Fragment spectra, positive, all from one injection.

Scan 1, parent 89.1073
MZ:57.0553 int:0.048
MZ:62.8864 int:0.055
MZ:71.0687 int:0.063
MZ:72.0444 int:0.336
MZ:72.0807 int:1.000 ann:C4H10N+
MZ:77.9987 int:0.206
MZ:78.9010 int:0.070
MZ:82.9965 int:0.080
MZ:87.0041 int:0.092
Result: Tentatively Putrescine, NCCCCN (C4H12N2, [M+H]+). Retention 30.8 min.
Ranked candidates for C4H12N2 [M+H]+: Putrescine, NCCCCN, p=0.59; none of these, p=0.41

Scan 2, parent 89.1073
MZ:65.0612 int:0.055
MZ:71.0686 int:0.082
MZ:72.0443 int:0.460
MZ:72.0808 int:1.000 ann:C4H10N+
MZ:77.9987 int:0.097
MZ:82.9965 int:0.137
MZ:85.9252 int:0.055
Result: Tentatively Putrescine, NCCCCN (C4H12N2, [M+H]+). Retention 28.6 min.
Ranked candidates for C4H12N2 [M+H]+: Putrescine, NCCCCN, p=0.60; none of these, p=0.40

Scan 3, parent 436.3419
MZ:140.8617 int:0.042
MZ:154.8669 int:0.042
MZ:226.1918 int:0.061
MZ:227.1954 int:0.053
MZ:277.9559 int:0.046
MZ:322.9159 int:0.114
MZ:324.9135 int:0.151
MZ:325.9179 int:0.041
MZ:337.2310 int:0.074
MZ:391.2845 int:1.000 ann:C24H39O4+
Result: Best ion formula, uncertain: C26H46NO4+. Retention 31.7 min.

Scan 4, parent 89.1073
MZ:50.0323 int:0.046
MZ:53.9739 int:0.051
MZ:60.0763 int:0.049
MZ:67.9393 int:0.069
MZ:72.0444 int:0.486
MZ:72.0807 int:1.000 ann:C4H10N+
MZ:77.9986 int:0.106
MZ:82.9964 int:0.073
Result: Tentatively Putrescine, NCCCCN (C4H12N2, [M+H]+). Retention 25.3 min.
Ranked candidates for C4H12N2 [M+H]+: Putrescine, NCCCCN, p=0.59; none of these, p=0.41

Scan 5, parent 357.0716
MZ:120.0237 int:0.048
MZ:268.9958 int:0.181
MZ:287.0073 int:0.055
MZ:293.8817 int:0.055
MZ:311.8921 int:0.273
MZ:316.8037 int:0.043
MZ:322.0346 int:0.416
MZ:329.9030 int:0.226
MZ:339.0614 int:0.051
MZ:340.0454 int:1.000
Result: Losses from the precursor: NH3 to 340.0454, H2O + NH3 to 322.0346. Formula candidates: C17H13N2O7+ (42% of fragment height). If right, neutral C17H12N2O7, [M+H]+. Assuming C17H13N2O7+: fragment formulas: 340.0454 C17H10NO7+, 339.0614 C17H11N2O6+. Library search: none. Retention 31.9 min.

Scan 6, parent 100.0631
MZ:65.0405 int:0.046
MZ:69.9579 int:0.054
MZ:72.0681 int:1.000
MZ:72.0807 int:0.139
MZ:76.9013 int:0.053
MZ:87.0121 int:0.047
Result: Losses from the precursor: CO to 72.0681. No formula scored well. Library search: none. Retention 28.3 min.

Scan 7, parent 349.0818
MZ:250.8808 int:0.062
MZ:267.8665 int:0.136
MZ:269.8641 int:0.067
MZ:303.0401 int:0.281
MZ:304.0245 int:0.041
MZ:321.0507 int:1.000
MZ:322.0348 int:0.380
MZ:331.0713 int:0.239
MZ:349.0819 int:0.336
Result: Losses from the precursor: H2O to 331.0713, C2H4 to 321.0507, C2H6O to 303.0401. No formula scored well. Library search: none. Retention 29.1 min.

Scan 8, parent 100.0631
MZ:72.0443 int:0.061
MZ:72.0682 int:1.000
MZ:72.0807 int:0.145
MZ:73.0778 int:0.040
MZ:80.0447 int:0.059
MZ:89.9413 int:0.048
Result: Losses from the precursor: CO to 72.0682. No formula scored well. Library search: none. Retention 32.2 min.

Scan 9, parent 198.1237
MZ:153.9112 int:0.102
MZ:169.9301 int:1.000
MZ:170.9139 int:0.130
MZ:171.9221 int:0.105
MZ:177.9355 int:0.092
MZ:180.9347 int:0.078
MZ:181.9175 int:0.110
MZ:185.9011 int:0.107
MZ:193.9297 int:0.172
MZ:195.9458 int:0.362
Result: Best ion formula, uncertain: C9H16N3O2+. Much of the strong signal is not assigned to this ion. Retention 31.1 min.

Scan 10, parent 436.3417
MZ:182.1987 int:0.048
MZ:210.9503 int:0.049
MZ:265.9118 int:0.045
MZ:322.9158 int:0.194
MZ:324.9128 int:0.194
MZ:331.4043 int:0.046
MZ:337.9727 int:0.067
MZ:344.1557 int:0.091
MZ:391.2000 int:0.055
MZ:391.2846 int:1.000 ann:C24H39O4+
Result: Best ion formula, uncertain: C26H46NO4+. Retention 30.0 min.

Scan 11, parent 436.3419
MZ:210.9513 int:0.076
MZ:322.9168 int:0.253
MZ:323.9207 int:0.081
MZ:324.9134 int:0.228
MZ:336.2281 int:0.184 ann:C20H32O4+•
MZ:337.2314 int:0.255
MZ:337.9749 int:0.077
MZ:391.2847 int:1.000 ann:C24H39O4+
MZ:418.0767 int:0.065
MZ:418.3203 int:0.077
Result: Best ion formula, uncertain: C26H46NO4+. Retention 32.8 min.

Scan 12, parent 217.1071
MZ:111.0439 int:0.045 ann:C6H7O2+
MZ:111.0806 int:0.046 ann:C7H11O+
MZ:155.0703 int:1.000 ann:C8H11O3+
MZ:173.0809 int:0.467 ann:C8H13O4+
MZ:199.0965 int:0.510 ann:C10H15O4+
Result: Best ion formula, uncertain: C10H17O5+. This spectrum alone may not be enough to confirm it. Retention 27.4 min.
Ranked candidates: bis(2-hydroxyethyl) hexanedioate, O=C(CCCCC(=O)OCCO)OCCO as [M+H-H2O]+, p=0.10; Lactone G (AA-DEG), O=C1CCCCC(=O)OCCOCCO1 as [M+H]+, p=0.10; 6-[2-(2-hydroxyethoxy)ethoxy]-6-oxohexanoic acid, O=C(O)CCCCC(=O)OCCOCCO as [M+H-H2O]+, p=0.07; none of these, p=0.73

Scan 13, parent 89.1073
MZ:57.9646 int:0.059
MZ:67.0678 int:0.062
MZ:71.0661 int:0.058
MZ:71.0683 int:0.094
MZ:72.0444 int:0.383
MZ:72.0807 int:1.000 ann:C4H10N+
MZ:75.9146 int:0.063
MZ:77.9988 int:0.198
MZ:78.0548 int:0.063
MZ:85.0302 int:0.074
Result: Tentatively Putrescine, NCCCCN (C4H12N2, [M+H]+). Retention 28.0 min.
Ranked candidates for C4H12N2 [M+H]+: Putrescine, NCCCCN, p=0.58; none of these, p=0.42

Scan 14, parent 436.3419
MZ:239.0092 int:0.045
MZ:275.1900 int:0.042
MZ:322.9163 int:0.106
MZ:324.9124 int:0.141
MZ:337.9718 int:0.062
MZ:391.2843 int:1.000 ann:C24H39O4+
MZ:417.7881 int:0.054
Result: Best ion formula, uncertain: C26H46NO4+. Retention 24.1 min.

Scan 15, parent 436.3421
MZ:321.9215 int:0.046
MZ:322.9158 int:0.203
MZ:323.9200 int:0.078
MZ:324.9131 int:0.217
MZ:335.6951 int:0.045
MZ:337.2304 int:0.066
MZ:391.2843 int:1.000 ann:C24H39O4+
MZ:393.0294 int:0.078
Result: Best ion formula, uncertain: C26H46NO4+. Retention 28.9 min.

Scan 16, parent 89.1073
MZ:52.9211 int:0.059
MZ:58.0645 int:0.072 ann:C3H8N+
MZ:70.0650 int:0.099
MZ:71.0684 int:0.096
MZ:72.0445 int:0.301
MZ:72.0807 int:1.000 ann:C4H10N+
MZ:77.9988 int:0.143
MZ:87.0039 int:0.097
Result: Tentatively Putrescine, NCCCCN (C4H12N2, [M+H]+). Retention 32.0 min.
Ranked candidates for C4H12N2 [M+H]+: Putrescine, NCCCCN, p=0.59; none of these, p=0.41

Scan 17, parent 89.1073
MZ:51.0223 int:0.066
MZ:72.0443 int:0.465
MZ:72.0807 int:1.000 ann:C4H10N+
MZ:77.9986 int:0.101
Result: Tentatively Putrescine, NCCCCN (C4H12N2, [M+H]+). Class: Organonitrogen compounds. Retention 25.8 min.
Ranked candidates for C4H12N2 [M+H]+: Putrescine, NCCCCN, p=0.60; none of these, p=0.40

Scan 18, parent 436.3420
MZ:198.8293 int:0.054
MZ:210.9507 int:0.050
MZ:315.0052 int:0.054
MZ:322.9164 int:0.159
MZ:324.9134 int:0.140
MZ:337.9720 int:0.075
MZ:341.3524 int:0.050
MZ:355.8339 int:0.059
MZ:391.2842 int:1.000 ann:C24H39O4+
MZ:417.9189 int:0.057
Result: Best ion formula, uncertain: C26H46NO4+. Retention 23.6 min.

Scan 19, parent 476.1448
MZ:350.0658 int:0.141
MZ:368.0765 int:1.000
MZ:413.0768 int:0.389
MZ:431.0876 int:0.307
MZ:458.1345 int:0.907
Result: Losses from the precursor: H2O to 458.1345, C2H7N to 431.0876. Formula candidates: C25H22N3O7+ (77% of fragment height). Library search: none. Retention 32.3 min.

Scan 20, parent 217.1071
MZ:111.0440 int:0.052 ann:C6H7O2+
MZ:111.0806 int:0.051 ann:C7H11O+
MZ:155.0704 int:1.000 ann:C8H11O3+
MZ:173.0809 int:0.441 ann:C8H13O4+
MZ:199.0966 int:0.476 ann:C10H15O4+
Result: Best ion formula, uncertain: C10H17O5+. This spectrum alone may not be enough to confirm it. Retention 28.0 min.
Ranked candidates: bis(2-hydroxyethyl) hexanedioate, O=C(CCCCC(=O)OCCO)OCCO as [M+H-H2O]+, p=0.10; Lactone G (AA-DEG), O=C1CCCCC(=O)OCCOCCO1 as [M+H]+, p=0.10; 6-[2-(2-hydroxyethoxy)ethoxy]-6-oxohexanoic acid, O=C(O)CCCCC(=O)OCCOCCO as [M+H-H2O]+, p=0.07; none of these, p=0.73

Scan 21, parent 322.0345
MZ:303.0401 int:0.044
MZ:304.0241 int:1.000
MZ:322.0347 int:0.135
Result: Losses from the precursor: H2O to 304.0241. Formula candidates: C9H12N3O8S+ (64% of fragment height); C12H13NNaO6S+ (64% of fragment height). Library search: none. Retention 26.8 min.

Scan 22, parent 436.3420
MZ:120.0236 int:0.074
MZ:322.9162 int:0.147
MZ:324.9134 int:0.177
MZ:337.9713 int:0.068
MZ:391.2845 int:1.000 ann:C24H39O4+
MZ:392.8367 int:0.046
MZ:420.0634 int:0.043
Result: Best ion formula, uncertain: C26H46NO4+. Retention 22.6 min.

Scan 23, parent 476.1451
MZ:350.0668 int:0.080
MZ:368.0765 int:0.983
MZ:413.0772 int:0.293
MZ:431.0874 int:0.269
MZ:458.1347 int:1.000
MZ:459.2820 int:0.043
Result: Losses from the precursor: H2O to 458.1347, C2H7N to 431.0874. Formula candidates: C25H22N3O7+ (73% of fragment height). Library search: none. Retention 33.8 min.

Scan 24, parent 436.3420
MZ:226.1913 int:0.059
MZ:322.9162 int:0.052
MZ:324.9139 int:0.111
MZ:336.2285 int:0.103 ann:C20H32O4+•
MZ:337.2320 int:0.135
MZ:337.9721 int:0.048
MZ:391.2845 int:1.000 ann:C24H39O4+
Result: Best ion formula, uncertain: C26H46NO4+. Retention 33.5 min.

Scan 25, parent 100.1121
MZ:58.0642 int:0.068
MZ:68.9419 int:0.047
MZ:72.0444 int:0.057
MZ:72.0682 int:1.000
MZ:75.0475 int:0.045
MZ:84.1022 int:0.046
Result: Best ion formula, uncertain: C6H14N+. Much of the strong signal is not assigned to this ion. Retention 31.4 min.

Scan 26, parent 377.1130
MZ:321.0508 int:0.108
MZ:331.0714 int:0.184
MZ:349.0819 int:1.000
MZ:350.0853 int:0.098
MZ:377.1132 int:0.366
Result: Losses from the precursor: C2H4 to 349.0819, C2H6O to 331.0714, C4H8 to 321.0508. Formula candidates: C21H17N2O5+ (71% of fragment height). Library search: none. Retention 28.4 min.

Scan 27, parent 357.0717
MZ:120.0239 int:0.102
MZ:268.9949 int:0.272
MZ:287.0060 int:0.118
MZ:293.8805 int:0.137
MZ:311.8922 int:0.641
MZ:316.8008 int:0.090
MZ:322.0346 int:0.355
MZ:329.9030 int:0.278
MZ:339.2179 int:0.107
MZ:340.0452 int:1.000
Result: Losses from the precursor: NH3 to 340.0452, H2O + NH3 to 322.0346. No formula scored well. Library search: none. Retention 31.3 min.

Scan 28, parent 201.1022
MZ:108.0444 int:0.578 ann:C6H6NO+
MZ:173.0345 int:0.027
MZ:184.0756 int:0.058 ann:C12H10NO+
MZ:201.1024 int:1.000 ann:C12H13N2O+ precursor
Result: Best ion formula, uncertain: C12H13N2O+. This spectrum alone may not be enough to confirm it. Retention 25.9 min.
Ranked candidates for C12H12N2O [M+H]+: 4,4`-Oxydianiline, Nc1ccc(Oc2ccc(N)cc2)cc1, p=0.22; none of these, p=0.78

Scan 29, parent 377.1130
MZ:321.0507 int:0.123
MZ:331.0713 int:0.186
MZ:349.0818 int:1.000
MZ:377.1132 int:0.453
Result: Losses from the precursor: C2H4 to 349.0818, C2H6O to 331.0713, C4H8 to 321.0507. Formula candidates: C21H17N2O5+ (94% of fragment height). If right, neutral C21H16N2O5, [M+H]+. Assuming C21H17N2O5+: peaks explained: 349.0818 C19H13N2O5+, 331.0713 C19H11N2O4+, 321.0507 C17H9N2O5+. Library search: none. Retention 32.7 min.

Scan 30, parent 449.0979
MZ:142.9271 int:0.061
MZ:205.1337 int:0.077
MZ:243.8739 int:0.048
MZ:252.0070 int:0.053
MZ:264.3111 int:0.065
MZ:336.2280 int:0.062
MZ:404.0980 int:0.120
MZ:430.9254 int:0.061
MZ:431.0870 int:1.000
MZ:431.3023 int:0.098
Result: Losses from the precursor: H2O to 431.0870. Formula candidates: C23H17N2O8+ (44% of fragment height); C20H18FN2O9+ (44% of fragment height). If right, neutral C23H16N2O8, [M+H]+. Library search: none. Retention 34.1 min.

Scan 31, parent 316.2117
MZ:115.0390 int:0.138 ann:C5H7O3+
MZ:123.1169 int:1.000 ann:C9H15+
MZ:128.1072 int:0.123 ann:C7H14NO+
MZ:133.0497 int:0.062 ann:C5H9O4+
MZ:184.1696 int:0.562 ann:C11H22NO+
MZ:216.1229 int:0.158 ann:C10H18NO4+
MZ:255.1594 int:0.356 ann:C14H23O4+
MZ:260.1491 int:0.086 ann:C12H22NO5+
Result: Tentatively COC(=O)CCC(=O)OCCN1C(C)(C)CC(O)CC1(C)C or a related isomer (C16H29NO5, [M+H]+). Class: Fatty Acyls. Retention 26.1 min.
Ranked candidates for C16H29NO5 [M+H]+: COC(=O)CCC(=O)OCCN1C(C)(C)CC(O)CC1(C)C, p=0.26; C=C(CC(=O)OC)OOCCN1C(C)(C)CC(O)CC1(C)C, p=0.12; COC(=O)CCC(=O)OCCN1C(C)(C)CCC(O)C1(C)C, p=0.04; none of these, p=0.58

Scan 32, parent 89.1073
MZ:61.0140 int:0.061
MZ:72.0444 int:0.478
MZ:72.0807 int:1.000 ann:C4H10N+
MZ:77.9987 int:0.116
MZ:82.9964 int:0.088
Result: Tentatively Putrescine, NCCCCN (C4H12N2, [M+H]+). Class: Organonitrogen compounds. Retention 26.4 min.
Ranked candidates for C4H12N2 [M+H]+: Putrescine, NCCCCN, p=0.60; none of these, p=0.40

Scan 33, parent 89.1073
MZ:70.0515 int:0.056
MZ:70.0650 int:0.112
MZ:71.0684 int:0.160
MZ:72.0443 int:0.471
MZ:72.0807 int:1.000 ann:C4H10N+
MZ:77.9986 int:0.181
MZ:80.9100 int:0.056
Result: Tentatively Putrescine, NCCCCN (C4H12N2, [M+H]+). Retention 33.6 min.
Ranked candidates for C4H12N2 [M+H]+: Putrescine, NCCCCN, p=0.59; none of these, p=0.41

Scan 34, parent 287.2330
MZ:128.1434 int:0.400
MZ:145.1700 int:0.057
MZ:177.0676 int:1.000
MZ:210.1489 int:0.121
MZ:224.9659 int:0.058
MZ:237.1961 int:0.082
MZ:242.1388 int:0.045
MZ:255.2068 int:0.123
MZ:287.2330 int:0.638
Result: Losses from the precursor: CH4O to 255.2068. No formula scored well. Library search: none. Retention 28.5 min.

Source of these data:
Source given for the study: environmental samples
MS platform: LTQ Orbitrap Velos Pro
Microcosm type: abiotic
Health: hydraulic fracturing impacted
Time: day 28
Treatment: DBNPA biocide
Setting: Alex Branch stream
Material: stream water
Study: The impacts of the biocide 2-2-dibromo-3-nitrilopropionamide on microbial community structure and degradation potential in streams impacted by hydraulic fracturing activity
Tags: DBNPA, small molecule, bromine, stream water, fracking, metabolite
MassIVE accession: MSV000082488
